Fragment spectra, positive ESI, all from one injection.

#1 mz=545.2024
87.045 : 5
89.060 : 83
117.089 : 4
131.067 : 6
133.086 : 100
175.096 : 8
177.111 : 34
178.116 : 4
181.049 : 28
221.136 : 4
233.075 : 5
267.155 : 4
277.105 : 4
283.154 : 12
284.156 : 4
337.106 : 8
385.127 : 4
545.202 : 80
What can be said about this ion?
Small ions: 89.060 C4H9O2+, 87.045 C4H7O2+. Commonly read as 89.060 (polyethylene glycol unit), though other structures fit. No confident formula. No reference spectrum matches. It comes off at 3.3 min.

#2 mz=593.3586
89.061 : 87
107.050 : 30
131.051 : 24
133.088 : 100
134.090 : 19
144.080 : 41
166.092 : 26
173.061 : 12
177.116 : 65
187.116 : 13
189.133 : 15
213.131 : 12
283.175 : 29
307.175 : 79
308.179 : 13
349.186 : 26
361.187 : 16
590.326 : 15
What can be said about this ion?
Small ions: 89.061 C4H9O2+. Commonly read as 89.061 (polyethylene glycol unit), though other structures fit. No confident formula. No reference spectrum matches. It comes off at 4.1 min.

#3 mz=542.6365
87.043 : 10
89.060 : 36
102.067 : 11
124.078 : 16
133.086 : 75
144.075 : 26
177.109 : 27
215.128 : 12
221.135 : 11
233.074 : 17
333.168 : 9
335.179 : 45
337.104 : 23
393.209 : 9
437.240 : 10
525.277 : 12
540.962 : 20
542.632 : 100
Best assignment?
Small ions: 89.060 C4H9O2+, 87.043 C4H7O2+. Commonly read as 89.060 (polyethylene glycol unit), though other structures fit. No confident formula. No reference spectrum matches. It comes off at 4.4 min.

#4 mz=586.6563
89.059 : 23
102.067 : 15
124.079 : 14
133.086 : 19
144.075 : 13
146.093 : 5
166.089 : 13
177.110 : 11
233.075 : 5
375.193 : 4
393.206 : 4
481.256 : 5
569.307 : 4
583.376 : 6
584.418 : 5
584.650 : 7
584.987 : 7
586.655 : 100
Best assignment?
Small ions: 89.059 C4H9O2+. Commonly read as 89.059 (polyethylene glycol unit), though other structures fit. No confident formula. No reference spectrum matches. It comes off at 4.4 min.

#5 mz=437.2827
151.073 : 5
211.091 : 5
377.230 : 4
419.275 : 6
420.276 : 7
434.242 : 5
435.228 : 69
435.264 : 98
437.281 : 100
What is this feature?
Tentative composition C27H42KO2+. Another ion of the same compound would help confirm this. It comes off at 4.5 min.

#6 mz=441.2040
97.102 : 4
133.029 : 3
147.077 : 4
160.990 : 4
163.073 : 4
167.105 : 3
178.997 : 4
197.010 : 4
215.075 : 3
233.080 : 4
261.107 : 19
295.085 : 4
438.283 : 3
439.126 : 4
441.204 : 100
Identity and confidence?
Small ions: 97.102 C7H13+. Candidate ion formulas, none certain: C24H29N2O6+, score 0.19. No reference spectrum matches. It comes off at 4.7 min.

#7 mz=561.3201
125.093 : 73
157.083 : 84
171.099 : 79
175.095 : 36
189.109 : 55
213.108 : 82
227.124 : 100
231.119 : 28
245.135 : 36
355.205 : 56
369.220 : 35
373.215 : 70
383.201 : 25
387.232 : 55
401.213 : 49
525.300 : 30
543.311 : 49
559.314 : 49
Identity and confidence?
Mass differences fit H2O to 543.311, 2 H2O to 525.300. No confident formula. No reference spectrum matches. It comes off at 5.5 min.

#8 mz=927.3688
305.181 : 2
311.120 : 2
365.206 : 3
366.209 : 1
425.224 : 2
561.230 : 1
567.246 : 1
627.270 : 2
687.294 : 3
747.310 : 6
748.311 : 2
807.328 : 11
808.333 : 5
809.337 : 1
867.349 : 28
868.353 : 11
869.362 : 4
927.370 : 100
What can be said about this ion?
Mass differences fit C2H4O2 to 867.349, C6H12O6 to 747.310. No confident formula. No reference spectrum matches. It comes off at 5.9 min.

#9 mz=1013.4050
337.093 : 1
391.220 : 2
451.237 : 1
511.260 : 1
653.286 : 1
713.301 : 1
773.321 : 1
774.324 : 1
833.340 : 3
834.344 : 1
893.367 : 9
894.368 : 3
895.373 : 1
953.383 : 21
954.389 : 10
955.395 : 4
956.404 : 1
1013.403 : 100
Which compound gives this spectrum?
Mass differences fit C2H4O2 to 953.383, C6H12O6 to 833.340. No confident formula. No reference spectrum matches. It comes off at 6.0 min.

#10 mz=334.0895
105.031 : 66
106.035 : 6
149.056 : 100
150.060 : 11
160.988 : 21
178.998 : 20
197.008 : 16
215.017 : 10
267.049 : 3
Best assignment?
Candidate ion formulas, none certain: C12H20N3O4S2+, score 0.15. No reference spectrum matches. It comes off at 6.1 min.

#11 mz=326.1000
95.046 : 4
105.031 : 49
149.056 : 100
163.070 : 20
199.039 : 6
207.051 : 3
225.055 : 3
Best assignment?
Candidate ion formulas, none certain: C13H16N3O7+, score 0.38. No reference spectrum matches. It comes off at 6.1 min.

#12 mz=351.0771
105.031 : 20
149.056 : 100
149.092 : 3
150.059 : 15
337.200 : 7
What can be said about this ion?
Candidate ion formulas, none certain: C14H15N4O5S+, score 0.18. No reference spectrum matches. It comes off at 6.1 min.

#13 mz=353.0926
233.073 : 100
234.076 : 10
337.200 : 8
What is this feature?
Candidate ion formulas, none certain: C14H17N4O5S+, score 0.16. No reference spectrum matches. It comes off at 6.2 min.

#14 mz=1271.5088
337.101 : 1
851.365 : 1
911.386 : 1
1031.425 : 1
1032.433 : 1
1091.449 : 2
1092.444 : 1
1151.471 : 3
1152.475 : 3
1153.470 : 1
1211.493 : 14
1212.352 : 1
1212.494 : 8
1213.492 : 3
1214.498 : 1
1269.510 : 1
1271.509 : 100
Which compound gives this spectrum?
Mass differences fit C2H4O2 to 1211.493, C6H12O6 to 1091.449. No confident formula. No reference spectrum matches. It comes off at 6.4 min.

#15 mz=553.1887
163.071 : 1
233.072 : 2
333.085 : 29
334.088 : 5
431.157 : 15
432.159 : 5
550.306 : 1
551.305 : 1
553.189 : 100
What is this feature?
Candidate ion formulas, none certain: C21H33N2O15+, score 0.14. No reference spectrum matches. It comes off at 6.8 min.

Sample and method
MS platform: maXis
Method: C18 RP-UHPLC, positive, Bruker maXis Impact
Run type: blank
Study: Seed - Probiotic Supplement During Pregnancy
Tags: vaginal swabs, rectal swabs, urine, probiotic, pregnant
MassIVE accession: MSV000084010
